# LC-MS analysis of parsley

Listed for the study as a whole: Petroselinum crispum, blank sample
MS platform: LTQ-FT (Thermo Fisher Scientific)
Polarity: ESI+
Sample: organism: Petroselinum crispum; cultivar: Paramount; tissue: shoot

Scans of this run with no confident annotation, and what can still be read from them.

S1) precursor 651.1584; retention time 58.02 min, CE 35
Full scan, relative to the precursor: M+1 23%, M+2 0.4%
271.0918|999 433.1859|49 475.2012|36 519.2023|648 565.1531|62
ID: The ion is C29H31O17+. A better scan would help confirm this. Much of the strong signal is not assigned to this ion.

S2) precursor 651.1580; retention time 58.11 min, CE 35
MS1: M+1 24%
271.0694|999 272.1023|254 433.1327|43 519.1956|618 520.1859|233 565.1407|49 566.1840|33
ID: The ion is C29H31O17+. A better scan would help confirm this. Much of the strong signal is not assigned to this ion.

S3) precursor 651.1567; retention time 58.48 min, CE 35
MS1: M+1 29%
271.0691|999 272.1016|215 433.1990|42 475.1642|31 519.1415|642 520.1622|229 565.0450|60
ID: Ranked ion formulas (unconfirmed): C21H37N2O17P2+ 0.12. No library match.

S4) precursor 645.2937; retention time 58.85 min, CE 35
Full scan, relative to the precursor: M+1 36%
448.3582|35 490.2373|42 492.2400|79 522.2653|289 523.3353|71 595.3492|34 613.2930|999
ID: Ranked ion formulas (unconfirmed): C35H44F3N2O4S+ 0.32. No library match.

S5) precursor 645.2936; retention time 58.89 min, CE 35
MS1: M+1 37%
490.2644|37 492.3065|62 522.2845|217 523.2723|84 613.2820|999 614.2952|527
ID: Formula: undetermined. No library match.

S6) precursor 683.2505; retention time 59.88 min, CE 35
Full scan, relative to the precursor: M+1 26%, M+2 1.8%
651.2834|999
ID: Formula: undetermined. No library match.

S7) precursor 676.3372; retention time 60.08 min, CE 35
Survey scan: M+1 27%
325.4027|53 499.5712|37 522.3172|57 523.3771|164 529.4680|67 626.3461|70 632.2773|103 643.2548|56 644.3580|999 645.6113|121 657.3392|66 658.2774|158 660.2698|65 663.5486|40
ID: Ranked ion formulas (unconfirmed): C32H56NO10P2+ 0.18. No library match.

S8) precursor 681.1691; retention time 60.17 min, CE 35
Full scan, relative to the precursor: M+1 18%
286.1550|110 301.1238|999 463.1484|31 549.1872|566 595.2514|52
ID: Ranked ion formulas (unconfirmed): C34H30N2NaO12+ 0.35. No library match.

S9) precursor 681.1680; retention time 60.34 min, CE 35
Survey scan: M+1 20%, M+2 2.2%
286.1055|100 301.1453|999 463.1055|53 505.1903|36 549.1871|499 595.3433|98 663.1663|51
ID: Ranked ion formulas (unconfirmed): C34H30N2NaO12+ 0.32. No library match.

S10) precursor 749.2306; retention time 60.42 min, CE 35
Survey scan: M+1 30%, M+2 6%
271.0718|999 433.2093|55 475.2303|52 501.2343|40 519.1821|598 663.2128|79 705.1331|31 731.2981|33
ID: Ranked ion formulas (unconfirmed): C39H38N2NaO12+ 0.29. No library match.

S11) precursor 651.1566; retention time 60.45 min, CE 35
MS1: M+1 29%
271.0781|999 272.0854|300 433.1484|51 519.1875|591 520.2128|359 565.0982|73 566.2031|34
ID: Ranked ion formulas (unconfirmed): C21H37N2O17P2+ 0.09. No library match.

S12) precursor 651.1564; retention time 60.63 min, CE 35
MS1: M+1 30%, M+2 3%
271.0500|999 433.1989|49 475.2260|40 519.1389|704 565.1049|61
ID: Ranked ion formulas (unconfirmed): C21H37N2O17P2+ 0.21. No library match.

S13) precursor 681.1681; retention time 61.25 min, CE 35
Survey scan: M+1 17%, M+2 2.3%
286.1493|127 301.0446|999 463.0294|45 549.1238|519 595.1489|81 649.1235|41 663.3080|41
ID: Ion formula probably C30H33O18+. A better scan would help confirm this. Much of the strong signal is not assigned to this ion.

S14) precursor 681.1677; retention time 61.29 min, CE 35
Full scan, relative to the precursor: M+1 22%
286.0595|97 301.1211|999 [C21H17O2+] 433.2916|39 463.1995|47 505.0431|44 549.1097|545 [C21H25O17+] 595.1484|85 663.4357|37
ID: Ion formula probably C30H33O18+. A better scan would help confirm this. (p = 0.73).
Candidates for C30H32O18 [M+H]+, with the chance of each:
Chrysoeriol 7-O-(6''-malonyl-apiosyl-glucoside), COc1cc(-c2cc(=O)c3c(O)cc(OC4OC(COC(=O)CC(=O)O)C(O)C(O)C4OC4OCC(O)(CO)C4O)cc3o2)ccc1O: 10%
none of these: 90%

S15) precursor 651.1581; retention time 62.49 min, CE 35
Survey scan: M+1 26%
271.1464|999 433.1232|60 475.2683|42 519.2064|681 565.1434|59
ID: The ion is C29H31O17+. A better scan would help confirm this.

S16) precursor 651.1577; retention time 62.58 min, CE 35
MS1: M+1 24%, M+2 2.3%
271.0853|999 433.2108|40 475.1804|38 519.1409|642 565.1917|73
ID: The ion is C29H31O17+. A better scan would help confirm this. Much of the strong signal is not assigned to this ion.

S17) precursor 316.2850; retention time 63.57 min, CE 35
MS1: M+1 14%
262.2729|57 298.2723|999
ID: Ion formula probably C18H38NO3+. A better scan would help confirm this.

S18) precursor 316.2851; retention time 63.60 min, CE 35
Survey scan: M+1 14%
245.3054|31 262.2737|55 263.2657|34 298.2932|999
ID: Ion formula probably C18H38NO3+. Much of the strong signal is not assigned to this ion.

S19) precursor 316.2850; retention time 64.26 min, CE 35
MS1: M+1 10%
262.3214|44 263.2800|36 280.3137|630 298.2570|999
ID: Ion formula probably C18H38NO3+. A better scan would help confirm this. Much of the strong signal is not assigned to this ion.

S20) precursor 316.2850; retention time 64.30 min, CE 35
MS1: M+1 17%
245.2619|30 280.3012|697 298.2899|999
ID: Ion formula probably C18H38NO3+. A better scan would help confirm this. Much of the strong signal is not assigned to this ion.

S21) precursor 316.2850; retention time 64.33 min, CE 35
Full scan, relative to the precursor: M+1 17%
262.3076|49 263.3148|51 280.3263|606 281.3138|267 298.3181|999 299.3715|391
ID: Ion formula probably C18H38NO3+. A better scan would help confirm this. Much of the strong signal is not assigned to this ion.

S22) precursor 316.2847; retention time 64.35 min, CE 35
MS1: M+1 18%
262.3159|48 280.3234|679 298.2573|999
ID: Ion formula probably C18H38NO3+. Much of the strong signal is not assigned to this ion.

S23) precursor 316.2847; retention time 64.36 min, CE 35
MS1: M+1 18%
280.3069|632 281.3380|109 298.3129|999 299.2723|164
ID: Ion formula probably C18H38NO3+. Much of the strong signal is not assigned to this ion.

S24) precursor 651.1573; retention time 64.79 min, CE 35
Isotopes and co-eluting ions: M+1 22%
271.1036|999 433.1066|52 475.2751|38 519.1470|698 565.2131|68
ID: Ranked ion formulas (unconfirmed): C24H38NaO15P2+ 0.60; C26H37O15P2+ 0.11. If right, neutral C24H38O15P2, [M+Na]+. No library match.

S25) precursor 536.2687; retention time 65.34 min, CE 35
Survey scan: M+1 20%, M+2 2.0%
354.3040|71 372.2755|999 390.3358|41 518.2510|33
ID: Ranked ion formulas (unconfirmed): C28H44NO5P2+ 0.09. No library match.

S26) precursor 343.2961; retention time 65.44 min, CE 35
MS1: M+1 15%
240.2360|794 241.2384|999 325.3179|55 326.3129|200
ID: Ion formula probably C19H39N2O3+.

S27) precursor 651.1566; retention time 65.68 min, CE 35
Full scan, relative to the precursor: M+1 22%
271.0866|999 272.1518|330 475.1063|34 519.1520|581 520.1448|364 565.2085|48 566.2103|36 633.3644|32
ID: Ranked ion formulas (unconfirmed): C21H37N2O17P2+ 0.28. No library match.

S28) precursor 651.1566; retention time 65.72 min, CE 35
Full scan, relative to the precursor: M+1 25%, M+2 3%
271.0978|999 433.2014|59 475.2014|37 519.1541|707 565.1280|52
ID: Ranked ion formulas (unconfirmed): C21H37N2O17P2+ 0.29. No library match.

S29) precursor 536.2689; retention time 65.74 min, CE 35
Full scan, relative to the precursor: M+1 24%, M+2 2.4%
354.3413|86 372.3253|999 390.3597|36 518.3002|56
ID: Ranked ion formulas (unconfirmed): C28H44NO5P2+ 0.18. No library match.
